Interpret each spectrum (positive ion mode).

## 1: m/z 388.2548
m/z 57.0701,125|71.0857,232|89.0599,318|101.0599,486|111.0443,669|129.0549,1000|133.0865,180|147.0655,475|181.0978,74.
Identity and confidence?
Likely magnesium adduct ion: MgC18H38NO6+. Estimated probability 0.58. RT = 503 s

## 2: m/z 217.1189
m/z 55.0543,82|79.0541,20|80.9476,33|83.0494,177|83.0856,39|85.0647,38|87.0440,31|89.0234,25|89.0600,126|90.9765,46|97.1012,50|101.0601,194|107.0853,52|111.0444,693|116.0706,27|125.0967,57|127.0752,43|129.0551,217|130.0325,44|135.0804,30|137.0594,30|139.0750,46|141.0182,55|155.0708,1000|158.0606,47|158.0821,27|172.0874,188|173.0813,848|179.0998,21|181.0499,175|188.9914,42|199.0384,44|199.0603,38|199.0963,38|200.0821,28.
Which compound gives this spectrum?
Ion formula probably C9H17N2O4+. This scan alone may not settle the call. Estimated probability 0.82. RT = 500 s.
Peaks: 55.0543 = C4H7+ | 83.0494 = C5H7O+ | 89.0600 = C4H9O2+ | 97.1012 = C7H13+ | 101.0601 = C5H9O2+ | 107.0853 = C8H11+ | 111.0444 = C6H7O2+ | 125.0967 = C8H13O+ | 127.0752 = C7H11O2+ | 129.0551 = C6H9O3+ | 139.0750 = C8H11O2+ | 155.0708 = C8H11O3+ | 173.0813 = C8H13O4+

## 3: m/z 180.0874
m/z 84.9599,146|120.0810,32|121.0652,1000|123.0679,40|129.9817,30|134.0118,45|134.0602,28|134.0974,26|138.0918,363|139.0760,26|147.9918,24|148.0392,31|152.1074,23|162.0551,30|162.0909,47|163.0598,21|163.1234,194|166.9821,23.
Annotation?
No annotation. RT = 502 s

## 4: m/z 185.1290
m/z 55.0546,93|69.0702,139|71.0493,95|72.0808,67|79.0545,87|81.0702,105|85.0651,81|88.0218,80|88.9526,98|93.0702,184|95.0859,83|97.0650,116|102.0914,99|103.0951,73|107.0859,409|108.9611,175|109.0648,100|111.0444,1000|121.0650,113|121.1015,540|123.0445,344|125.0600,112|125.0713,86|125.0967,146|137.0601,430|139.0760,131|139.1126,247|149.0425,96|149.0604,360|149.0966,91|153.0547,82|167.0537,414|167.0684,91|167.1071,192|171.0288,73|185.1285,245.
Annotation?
Ion formula probably C9H17N2O2+. RT = 505 s

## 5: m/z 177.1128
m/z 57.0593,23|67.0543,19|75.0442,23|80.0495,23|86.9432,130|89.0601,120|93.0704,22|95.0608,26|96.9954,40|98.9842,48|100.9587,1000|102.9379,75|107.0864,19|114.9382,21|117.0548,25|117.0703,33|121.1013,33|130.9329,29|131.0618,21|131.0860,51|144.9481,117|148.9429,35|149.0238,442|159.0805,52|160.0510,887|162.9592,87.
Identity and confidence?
Ion formula probably C8H17O4+. This spectrum alone may not be enough to confirm it. Some main peaks are unassigned, so the spectrum may be mixed. RT = 503 s

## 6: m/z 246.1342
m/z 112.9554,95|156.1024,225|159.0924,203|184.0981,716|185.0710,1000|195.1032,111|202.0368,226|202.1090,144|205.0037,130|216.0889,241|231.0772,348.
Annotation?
Ion formula probably C11H20NO5+. This scan alone may not settle the call. Some main peaks are unassigned, so the spectrum may be mixed. RT = 504 s

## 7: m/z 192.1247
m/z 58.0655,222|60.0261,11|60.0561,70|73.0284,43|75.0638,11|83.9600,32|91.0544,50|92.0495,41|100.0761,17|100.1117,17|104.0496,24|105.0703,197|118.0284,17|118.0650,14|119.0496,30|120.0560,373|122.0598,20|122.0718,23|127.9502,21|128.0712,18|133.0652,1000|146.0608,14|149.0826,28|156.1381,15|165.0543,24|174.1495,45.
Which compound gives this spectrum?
Ion formula probably C9H14N5+. This scan alone may not settle the call. RT = 501 s

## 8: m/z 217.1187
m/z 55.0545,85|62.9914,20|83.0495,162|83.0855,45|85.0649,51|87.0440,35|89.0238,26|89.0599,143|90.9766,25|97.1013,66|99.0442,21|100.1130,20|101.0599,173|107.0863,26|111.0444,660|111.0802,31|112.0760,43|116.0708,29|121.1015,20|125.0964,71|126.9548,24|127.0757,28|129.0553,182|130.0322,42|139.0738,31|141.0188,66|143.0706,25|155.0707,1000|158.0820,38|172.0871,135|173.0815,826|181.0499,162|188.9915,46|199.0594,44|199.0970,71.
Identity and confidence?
Ion formula probably C9H17N2O4+. This scan alone may not settle the call. Estimated probability 0.81. RT = 504 s.
Peaks: 55.0545 = C4H7+ | 83.0495 = C5H7O+ | 83.0855 = C6H11+ | 85.0649 = C5H9O+ | 89.0599 = C4H9O2+ | 97.1013 = C7H13+ | 101.0599 = C5H9O2+ | 111.0444 = C6H7O2+ | 112.0760 = C6H10NO+ | 125.0964 = C8H13O+ | 129.0553 = C6H9O3+ | 155.0707 = C8H11O3+ | 173.0815 = C8H13O4+

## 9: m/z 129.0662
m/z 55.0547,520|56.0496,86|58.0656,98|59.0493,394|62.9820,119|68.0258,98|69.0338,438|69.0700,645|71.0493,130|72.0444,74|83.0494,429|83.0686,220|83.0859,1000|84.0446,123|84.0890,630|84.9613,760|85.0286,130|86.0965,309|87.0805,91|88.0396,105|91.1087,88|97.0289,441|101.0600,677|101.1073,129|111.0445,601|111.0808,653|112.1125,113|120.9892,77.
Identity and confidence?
The ion is C5H9N2O2+. RT = 503 s

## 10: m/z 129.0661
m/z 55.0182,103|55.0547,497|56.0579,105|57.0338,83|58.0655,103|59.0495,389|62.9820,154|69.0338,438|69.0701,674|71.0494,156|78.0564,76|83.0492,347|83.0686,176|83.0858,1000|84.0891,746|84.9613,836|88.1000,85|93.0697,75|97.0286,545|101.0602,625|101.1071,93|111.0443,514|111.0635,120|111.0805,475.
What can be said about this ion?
The ion is C5H9N2O2+. RT = 509 s

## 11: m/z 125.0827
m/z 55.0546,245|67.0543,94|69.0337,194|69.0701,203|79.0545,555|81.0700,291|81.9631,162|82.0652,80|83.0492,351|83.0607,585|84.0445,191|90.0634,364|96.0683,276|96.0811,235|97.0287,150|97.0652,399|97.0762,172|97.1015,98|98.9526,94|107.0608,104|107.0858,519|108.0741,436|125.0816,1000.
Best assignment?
Ion formula probably C5H9N4+. This spectrum alone may not be enough to confirm it. RT = 505 s

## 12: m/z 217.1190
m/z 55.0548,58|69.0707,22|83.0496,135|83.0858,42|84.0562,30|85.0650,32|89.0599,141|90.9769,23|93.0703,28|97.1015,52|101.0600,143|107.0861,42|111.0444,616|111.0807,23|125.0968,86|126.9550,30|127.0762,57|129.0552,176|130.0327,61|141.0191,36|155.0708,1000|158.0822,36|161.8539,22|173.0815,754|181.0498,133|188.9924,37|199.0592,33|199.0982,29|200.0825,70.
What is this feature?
Ion formula probably C9H17N2O4+. This scan alone may not settle the call. Estimated probability 0.82. RT = 509 s.
Peaks: 55.0548 = C4H7+ | 83.0496 = C5H7O+ | 83.0858 = C6H11+ | 89.0599 = C4H9O2+ | 97.1015 = C7H13+ | 101.0600 = C5H9O2+ | 107.0861 = C8H11+ | 111.0444 = C6H7O2+ | 125.0968 = C8H13O+ | 127.0762 = C7H11O2+ | 129.0552 = C6H9O3+ | 155.0708 = C8H11O3+ | 173.0815 = C8H13O4+

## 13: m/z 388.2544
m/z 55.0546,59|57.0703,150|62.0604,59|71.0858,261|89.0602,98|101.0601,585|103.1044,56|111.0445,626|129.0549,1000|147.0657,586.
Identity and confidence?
Likely magnesium adduct ion: MgC18H38NO6+. Estimated probability 0.58. RT = 507 s

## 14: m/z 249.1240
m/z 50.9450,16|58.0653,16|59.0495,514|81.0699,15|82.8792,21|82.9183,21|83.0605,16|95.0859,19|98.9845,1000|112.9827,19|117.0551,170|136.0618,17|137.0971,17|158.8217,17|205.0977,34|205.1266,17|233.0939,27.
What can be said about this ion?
Low-mass fragments fit 117.0551 C5H9O3+, 59.0495 C3H7O+. RT = 508 s

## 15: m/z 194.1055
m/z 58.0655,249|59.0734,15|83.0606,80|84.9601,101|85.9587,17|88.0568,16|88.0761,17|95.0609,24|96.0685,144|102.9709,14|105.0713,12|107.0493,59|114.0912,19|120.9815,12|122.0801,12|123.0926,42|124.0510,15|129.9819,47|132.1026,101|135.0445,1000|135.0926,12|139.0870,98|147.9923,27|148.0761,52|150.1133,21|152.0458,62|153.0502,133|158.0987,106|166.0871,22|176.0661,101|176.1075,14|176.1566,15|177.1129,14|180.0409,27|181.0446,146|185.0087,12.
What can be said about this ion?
Low-mass fragments fit 139.0870 C7H11N2O+, 83.0606 C4H7N2+, 58.0655 C3H8N+. RT = 508 s

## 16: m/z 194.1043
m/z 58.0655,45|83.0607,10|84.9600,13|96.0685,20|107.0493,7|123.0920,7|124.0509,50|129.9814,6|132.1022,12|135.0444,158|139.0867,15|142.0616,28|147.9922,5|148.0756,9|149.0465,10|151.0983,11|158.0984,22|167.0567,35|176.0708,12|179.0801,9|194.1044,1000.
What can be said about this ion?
Likely formula C8H11N5O ([M+H]+, ion C8H12N5O+). RT = 501 s

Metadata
Acquired on: Q Exactive
Study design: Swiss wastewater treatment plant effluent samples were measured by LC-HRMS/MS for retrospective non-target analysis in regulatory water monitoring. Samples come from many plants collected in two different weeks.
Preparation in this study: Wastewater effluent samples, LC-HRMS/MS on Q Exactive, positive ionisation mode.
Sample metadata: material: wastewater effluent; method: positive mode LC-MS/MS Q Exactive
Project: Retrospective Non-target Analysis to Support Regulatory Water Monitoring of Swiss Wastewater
